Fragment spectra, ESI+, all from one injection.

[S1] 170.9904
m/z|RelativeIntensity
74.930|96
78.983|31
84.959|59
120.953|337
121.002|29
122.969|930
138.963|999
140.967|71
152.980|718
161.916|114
Reads as inorganic or metal-containing ion. Retention time: 24.5 min.

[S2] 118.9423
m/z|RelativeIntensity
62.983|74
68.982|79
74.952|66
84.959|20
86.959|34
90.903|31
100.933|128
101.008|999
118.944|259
Reads as inorganic or metal-containing ion. Retention time: 24.6 min.

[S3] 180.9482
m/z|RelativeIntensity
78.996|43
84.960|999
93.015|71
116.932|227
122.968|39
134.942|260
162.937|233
Reads as inorganic or metal-containing ion. Retention time: 24.6 min.

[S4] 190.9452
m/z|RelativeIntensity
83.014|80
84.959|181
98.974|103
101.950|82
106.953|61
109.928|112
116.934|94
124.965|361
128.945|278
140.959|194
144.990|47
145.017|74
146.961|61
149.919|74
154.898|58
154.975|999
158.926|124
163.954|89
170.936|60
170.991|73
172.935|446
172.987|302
Reads as inorganic or metal-containing ion. Retention time: 24.6 min.

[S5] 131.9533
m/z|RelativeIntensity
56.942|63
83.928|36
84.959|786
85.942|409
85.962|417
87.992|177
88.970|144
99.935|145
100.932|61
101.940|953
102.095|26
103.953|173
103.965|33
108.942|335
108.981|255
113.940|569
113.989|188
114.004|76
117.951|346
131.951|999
Reads as inorganic or metal-containing ion. Retention time: 24.7 min.

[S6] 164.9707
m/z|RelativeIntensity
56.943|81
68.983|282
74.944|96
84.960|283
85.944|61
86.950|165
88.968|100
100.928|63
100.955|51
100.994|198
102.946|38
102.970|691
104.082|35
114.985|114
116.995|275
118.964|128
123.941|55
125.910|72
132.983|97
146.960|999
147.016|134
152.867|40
Reads as inorganic or metal-containing ion. Retention time: 24.7 min.

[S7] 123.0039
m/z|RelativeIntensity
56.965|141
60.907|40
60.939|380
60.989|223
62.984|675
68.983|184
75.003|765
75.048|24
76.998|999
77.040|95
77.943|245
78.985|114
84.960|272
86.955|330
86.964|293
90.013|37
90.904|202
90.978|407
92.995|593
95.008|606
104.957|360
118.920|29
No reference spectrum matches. Formula: undetermined. Neutral losses: CO to 95.008, CH4O to 90.978, CH2O2 to 76.998. Retention time: 24.8 min.

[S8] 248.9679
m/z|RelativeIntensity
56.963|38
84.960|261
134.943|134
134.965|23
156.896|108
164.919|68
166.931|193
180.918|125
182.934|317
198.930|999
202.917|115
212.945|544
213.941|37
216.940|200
Reads as inorganic or metal-containing ion. Retention time: 24.8 min.

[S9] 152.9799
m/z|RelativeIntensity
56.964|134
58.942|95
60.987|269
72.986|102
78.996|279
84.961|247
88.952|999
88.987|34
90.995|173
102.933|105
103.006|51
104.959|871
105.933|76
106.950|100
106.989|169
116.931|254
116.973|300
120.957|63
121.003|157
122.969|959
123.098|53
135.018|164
Reads as inorganic or metal-containing ion. Retention time: 24.8 min.

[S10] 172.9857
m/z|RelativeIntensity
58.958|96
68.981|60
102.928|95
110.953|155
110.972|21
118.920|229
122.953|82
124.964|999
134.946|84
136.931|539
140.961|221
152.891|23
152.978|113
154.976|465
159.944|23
Reads as inorganic or metal-containing ion. Retention time: 24.9 min.

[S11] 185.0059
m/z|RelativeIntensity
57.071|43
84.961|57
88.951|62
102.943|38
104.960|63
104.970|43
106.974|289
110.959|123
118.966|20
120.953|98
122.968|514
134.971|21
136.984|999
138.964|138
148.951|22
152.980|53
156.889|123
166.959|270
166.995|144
Reads as inorganic or metal-containing ion. Retention time: 24.9 min.

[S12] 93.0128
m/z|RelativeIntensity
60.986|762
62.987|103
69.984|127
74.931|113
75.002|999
CH5N2OS+; most likely CH4N2OS as [M+H]+. No structure assigned. Retention time: 24.9 min.
Ranked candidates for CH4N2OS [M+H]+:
- 0.11 hydroxythiourea, NC(=S)NO
- 0.07 diazenyl-methyl-oxidosulfanium, C[S+]([O-])N=N
- 0.04 hydroxy (1E)-N-aminomethanimidothioate, NN=CSO
- 0.03 hydroxy carbamimidothioate, N=C(N)SO
- 0.03 methoxysulfanyldiazene, COSN=N
- 0.72 none of these

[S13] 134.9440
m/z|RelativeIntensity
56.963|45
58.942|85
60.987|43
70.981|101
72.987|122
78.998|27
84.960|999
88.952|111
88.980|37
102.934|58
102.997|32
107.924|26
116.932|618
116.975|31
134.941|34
Reads as inorganic or metal-containing ion. Retention time: 24.9 min.

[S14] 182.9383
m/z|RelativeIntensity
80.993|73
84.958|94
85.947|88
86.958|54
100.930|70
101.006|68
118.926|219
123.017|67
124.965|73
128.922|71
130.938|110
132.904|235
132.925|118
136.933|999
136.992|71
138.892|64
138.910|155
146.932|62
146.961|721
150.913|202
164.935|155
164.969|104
Reads as inorganic or metal-containing ion. Retention time: 25.0 min.

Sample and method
Source: Mus musculus
MS platform: 6545 Q-TOF LC/MS
Preparation in this study: BALF extracted with chloroform-methanol-water (1:3:1); Agilent 6545 Q-TOF, Poroshell 120 SB-C18 reversed-phase column, positive ESI mode, MS1 threshold 1E4, MS2 1E3.
This injection: material: bronchoalveolar lavage fluid; extract: chloroform-methanol-water (1:3:1); latitude and longitude as deposited: 40.00 N, 83.02 W; health: ARDS; treatment: ARDS, LPS
Data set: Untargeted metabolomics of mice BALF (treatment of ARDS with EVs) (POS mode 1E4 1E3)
